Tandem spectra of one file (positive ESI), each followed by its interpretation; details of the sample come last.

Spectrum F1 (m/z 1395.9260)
* 95.0854=4 [C7H11+]
* 109.1011=3
* 121.1011=4 [C9H13+]
* 135.1169=4 [C10H15+]
* 176.9926=5 [C3H7NaO5P+]
* 195.0033=4
* 219.2106=3
* 237.2214=7 [C16H29O+]
* 256.9591=13 [C3H8NaO8P2+]
* 265.2521=3
* 274.9696=100 [C3H10NaO9P2+]
* 547.4725=48
* 548.4759=5
* 575.5038=47
* 576.5079=6
* 585.2209=3
* 821.4329=3
* 849.4658=3
Call: Ion C75H138NaO17P2+, likely [M+Na]+ of C75H138O17P2; structure open. Eluted at 1470 s.

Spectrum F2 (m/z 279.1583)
* 104.9204=3
* 109.1002=5 [C8H13+]
* 121.1035=3
* 137.0966=6 [C9H13O+]
* 149.0235=100 [C8H5O3+]
* 152.1244=3
* 160.1960=3
* 203.0891=3
* 222.8150=3
* 246.7922=3
* 264.7722=3
Call: Ion C16H23O4+, likely [M+H]+ of C16H22O4; structure open. A better scan would help confirm this. Eluted at 1473 s.
Chance of each structure for C16H22O4 [M+H]+: Diisobutyl phthalate, CC(C)COC(=O)c1ccccc1C(=O)OCC(C)C, p=25%; Dibutyl phthalate, CCCCOC(=O)c1ccccc1C(=O)OCCCC, p=7%; Octyl hydrogen phthalate, CCCCCCCCOC(=O)c1ccccc1C(=O)O, p=7%; something else, p=61%

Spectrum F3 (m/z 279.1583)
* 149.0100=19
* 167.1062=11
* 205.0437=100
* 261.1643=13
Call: The ion is C16H23O4+. A better scan would help confirm this. Much of the strong signal is not assigned to this ion. Eluted at 1473 s.

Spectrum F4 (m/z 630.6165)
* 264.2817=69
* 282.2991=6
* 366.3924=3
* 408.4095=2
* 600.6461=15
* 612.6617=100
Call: The ion is C42H80NO2+. A better scan would help confirm this. Much of the strong signal is not assigned to this ion. Eluted at 1474 s.

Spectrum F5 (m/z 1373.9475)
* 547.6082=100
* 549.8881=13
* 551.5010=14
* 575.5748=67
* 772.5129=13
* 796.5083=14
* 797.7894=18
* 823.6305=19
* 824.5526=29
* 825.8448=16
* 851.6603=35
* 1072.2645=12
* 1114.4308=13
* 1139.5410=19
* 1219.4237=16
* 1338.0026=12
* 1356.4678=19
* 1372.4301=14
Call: Ion formula probably C75H139O17P2+. This ion alone may not settle the call. Much of the strong signal is not assigned to this ion. Eluted at 1476 s.

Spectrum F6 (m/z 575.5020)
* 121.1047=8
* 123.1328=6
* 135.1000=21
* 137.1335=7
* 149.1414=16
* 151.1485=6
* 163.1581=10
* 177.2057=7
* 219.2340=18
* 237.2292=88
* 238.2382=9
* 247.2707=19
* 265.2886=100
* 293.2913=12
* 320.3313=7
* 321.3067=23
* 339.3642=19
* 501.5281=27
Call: Ion formula probably C37H67O4+. Eluted at 1476 s.

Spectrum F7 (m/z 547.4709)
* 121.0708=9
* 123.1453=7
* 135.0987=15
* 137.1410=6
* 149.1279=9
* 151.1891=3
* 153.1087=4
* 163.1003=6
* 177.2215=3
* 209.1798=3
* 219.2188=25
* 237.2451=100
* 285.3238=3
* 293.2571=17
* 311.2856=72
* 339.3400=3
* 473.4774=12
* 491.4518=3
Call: Ion formula probably C35H63O4+. A better scan would help confirm this. Much of the strong signal is not assigned to this ion. Eluted at 1477 s.

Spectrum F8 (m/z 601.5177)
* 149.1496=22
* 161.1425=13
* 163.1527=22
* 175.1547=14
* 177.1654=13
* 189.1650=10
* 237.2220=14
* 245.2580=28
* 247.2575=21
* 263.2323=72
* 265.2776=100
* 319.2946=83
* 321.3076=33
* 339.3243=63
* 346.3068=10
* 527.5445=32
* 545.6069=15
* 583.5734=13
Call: Ion formula probably C39H69O4+. Much of the strong signal is not assigned to this ion. Eluted at 1481 s.

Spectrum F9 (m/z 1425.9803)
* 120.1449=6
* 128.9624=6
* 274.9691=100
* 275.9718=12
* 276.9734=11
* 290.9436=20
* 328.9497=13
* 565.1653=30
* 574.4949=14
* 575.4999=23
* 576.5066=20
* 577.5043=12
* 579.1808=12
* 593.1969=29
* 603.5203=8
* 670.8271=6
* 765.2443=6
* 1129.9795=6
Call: Ion formula probably C77H144NaO17P2+. A better scan would help confirm this. Eluted at 1483 s.

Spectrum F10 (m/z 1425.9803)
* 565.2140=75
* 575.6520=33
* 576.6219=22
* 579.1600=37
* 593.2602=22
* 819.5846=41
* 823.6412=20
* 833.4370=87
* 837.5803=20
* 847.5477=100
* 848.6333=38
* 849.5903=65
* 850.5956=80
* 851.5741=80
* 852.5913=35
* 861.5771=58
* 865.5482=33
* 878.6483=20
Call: Ion formula probably C77H144NaO17P2+. A better scan would help confirm this. Much of the strong signal is not assigned to this ion. Eluted at 1484 s.

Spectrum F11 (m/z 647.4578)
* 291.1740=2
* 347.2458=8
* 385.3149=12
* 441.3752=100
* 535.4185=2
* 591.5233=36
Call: The ion is C42H64O3P+. A better scan would help confirm this. Eluted at 1485 s.

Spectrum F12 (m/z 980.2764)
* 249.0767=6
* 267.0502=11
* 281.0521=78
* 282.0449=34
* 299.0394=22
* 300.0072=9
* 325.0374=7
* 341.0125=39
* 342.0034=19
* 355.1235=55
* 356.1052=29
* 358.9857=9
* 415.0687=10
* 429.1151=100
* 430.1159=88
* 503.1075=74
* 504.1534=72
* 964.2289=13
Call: Likely siloxane background ion. A better scan would help confirm this. Eluted at 1486 s.

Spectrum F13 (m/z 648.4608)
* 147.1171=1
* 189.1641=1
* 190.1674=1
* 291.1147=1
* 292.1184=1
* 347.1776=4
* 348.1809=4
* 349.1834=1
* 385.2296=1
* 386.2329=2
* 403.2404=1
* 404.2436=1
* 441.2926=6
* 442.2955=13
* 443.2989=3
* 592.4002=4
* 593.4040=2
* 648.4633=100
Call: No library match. No formula scored well. Precursor loses C4H8 to 592.4002. Low-mass fragments fit 147.1171 C11H15+. Eluted at 1488 s.

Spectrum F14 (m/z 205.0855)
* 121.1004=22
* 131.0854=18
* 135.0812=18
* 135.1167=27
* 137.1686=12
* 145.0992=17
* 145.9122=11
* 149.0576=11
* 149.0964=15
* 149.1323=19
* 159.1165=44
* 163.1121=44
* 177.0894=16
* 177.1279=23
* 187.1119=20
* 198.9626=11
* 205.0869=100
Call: Ion formula probably C12H13O3+. A better scan would help confirm this. Eluted at 1491 s.

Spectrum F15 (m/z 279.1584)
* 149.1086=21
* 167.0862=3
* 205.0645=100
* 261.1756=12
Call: Ion formula probably C16H23O4+. A better scan would help confirm this. Much of the strong signal is not assigned to this ion. Eluted at 1493 s.

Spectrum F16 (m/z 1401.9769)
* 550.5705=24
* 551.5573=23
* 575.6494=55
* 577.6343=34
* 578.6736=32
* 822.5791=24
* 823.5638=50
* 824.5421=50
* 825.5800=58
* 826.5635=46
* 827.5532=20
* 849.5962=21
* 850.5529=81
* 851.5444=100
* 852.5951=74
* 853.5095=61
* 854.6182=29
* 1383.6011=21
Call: Ion formula probably C77H143O17P2+. This ion alone may not settle the call. Much of the strong signal is not assigned to this ion. Eluted at 1493 s.

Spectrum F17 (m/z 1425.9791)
* 95.0854=5 [C7H11+]
* 109.1013=3
* 121.1012=4
* 135.1171=4
* 176.9926=4 [C3H7NaO5P+]
* 195.0031=4 [C3H9NaO6P+]
* 237.2217=4 [C16H29O+]
* 256.9590=13 [C3H8NaO8P2+]
* 265.2528=4 [C18H33O+]
* 274.9697=100 [C3H10NaO9P2+]
* 275.9730=7
* 276.9741=4
* 575.5041=42
* 576.5073=52
* 577.5105=17
* 604.5389=2
* 849.4675=2
* 850.4698=3
Call: Tentatively the lipid CL 68:3 (C77H144O17P2, [M+Na]+). Eluted at 1494 s.

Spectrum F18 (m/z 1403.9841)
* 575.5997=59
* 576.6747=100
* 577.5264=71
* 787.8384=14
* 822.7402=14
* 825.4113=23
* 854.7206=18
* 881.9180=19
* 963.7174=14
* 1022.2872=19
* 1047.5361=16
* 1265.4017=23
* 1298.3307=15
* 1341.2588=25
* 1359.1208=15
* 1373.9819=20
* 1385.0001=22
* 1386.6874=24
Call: Ion formula probably C77H145O17P2+. This ion alone may not settle the call. Much of the strong signal is not assigned to this ion. Eluted at 1497 s.

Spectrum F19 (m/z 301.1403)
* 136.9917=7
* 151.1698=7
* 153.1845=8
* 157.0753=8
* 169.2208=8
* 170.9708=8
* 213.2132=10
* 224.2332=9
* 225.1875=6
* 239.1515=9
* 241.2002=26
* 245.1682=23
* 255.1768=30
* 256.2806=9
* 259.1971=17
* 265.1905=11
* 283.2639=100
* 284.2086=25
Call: Ion formula probably C16H22NaO4+. A better scan would help confirm this. Much of the strong signal is not assigned to this ion. Eluted at 1500 s.

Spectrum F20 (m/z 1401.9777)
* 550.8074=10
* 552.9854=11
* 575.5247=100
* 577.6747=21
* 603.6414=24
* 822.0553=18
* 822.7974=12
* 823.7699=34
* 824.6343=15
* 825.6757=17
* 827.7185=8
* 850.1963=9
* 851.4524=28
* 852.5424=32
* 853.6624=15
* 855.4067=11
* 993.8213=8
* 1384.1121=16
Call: Ion formula probably C77H143O17P2+. This ion alone may not settle the call. Much of the strong signal is not assigned to this ion. Eluted at 1501 s.

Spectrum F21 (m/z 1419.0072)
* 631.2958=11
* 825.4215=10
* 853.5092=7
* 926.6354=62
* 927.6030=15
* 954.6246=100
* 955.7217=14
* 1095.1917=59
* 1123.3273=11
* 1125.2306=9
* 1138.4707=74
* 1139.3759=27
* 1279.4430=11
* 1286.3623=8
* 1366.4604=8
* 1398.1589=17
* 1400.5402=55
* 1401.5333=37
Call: Ion formula probably C77H146NO17P2+. This ion alone may not settle the call. Eluted at 1502 s.

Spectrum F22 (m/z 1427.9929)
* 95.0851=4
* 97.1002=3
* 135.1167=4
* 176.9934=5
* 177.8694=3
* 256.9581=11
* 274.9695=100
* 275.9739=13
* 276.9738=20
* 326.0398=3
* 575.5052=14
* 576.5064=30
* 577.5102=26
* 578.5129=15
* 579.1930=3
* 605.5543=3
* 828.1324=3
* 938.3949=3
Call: Ion formula probably C79H145O17P2+. The call may need more than this one scan. Eluted at 1502 s.

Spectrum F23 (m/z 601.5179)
* 93.0697=23 [C7H9+]
* 95.0853=100 [C7H11+]
* 97.1010=31 [C7H13+]
* 107.0855=23 [C8H11+]
* 109.1012=56 [C8H13+]
* 111.1168=13 [C8H15+]
* 121.1012=48 [C9H13+]
* 123.1169=25 [C9H15+]
* 133.1013=13 [C10H13+]
* 135.1170=43 [C10H15+]
* 137.1326=17 [C10H17+]
* 147.1170=13 [C11H15+]
* 149.1326=24 [C11H17+]
* 161.1326=12 [C12H17+]
* 163.1482=12 [C12H19+]
* 263.2372=14 [C18H31O+]
* 265.2531=21 [C18H33O+]
* 601.5196=78 [C39H69O4+ precursor]
Call: Ion C39H69O4+, likely [M+H-H2O]+ of C39H70O5; structure open. Eluted at 1504 s.

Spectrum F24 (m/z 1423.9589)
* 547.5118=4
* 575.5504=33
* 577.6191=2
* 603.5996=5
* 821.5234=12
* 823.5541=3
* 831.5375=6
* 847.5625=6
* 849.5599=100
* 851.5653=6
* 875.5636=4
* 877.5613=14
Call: Ion formula probably C77H142NaO17P2+. A better scan would help confirm this. Much of the strong signal is not assigned to this ion. Eluted at 1507 s.

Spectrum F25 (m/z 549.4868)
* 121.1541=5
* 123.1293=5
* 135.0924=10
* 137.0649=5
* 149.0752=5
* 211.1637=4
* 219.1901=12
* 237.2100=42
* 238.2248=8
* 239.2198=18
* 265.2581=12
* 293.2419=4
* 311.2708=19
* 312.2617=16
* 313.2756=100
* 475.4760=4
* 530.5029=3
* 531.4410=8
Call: The ion is C35H65O4+. A better scan would help confirm this. Eluted at 1510 s.

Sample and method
Organism: Homo sapiens
Mass spectrometer: LTQ Orbitrap Velos
Run details: treatment: mock infection (no virus); method: lipidomics LC-MS/MS positive mode, LTQ Orbitrap Velos; extract: chloroform/methanol lipid phase (MPLEx); time: 72 h; material: hepatocarcinoma cell line cells
Data set: Hepatocarcinoma cell line Lipidome response to Ebola (GNPS)
Tags: omics, lipidomics, Ebola
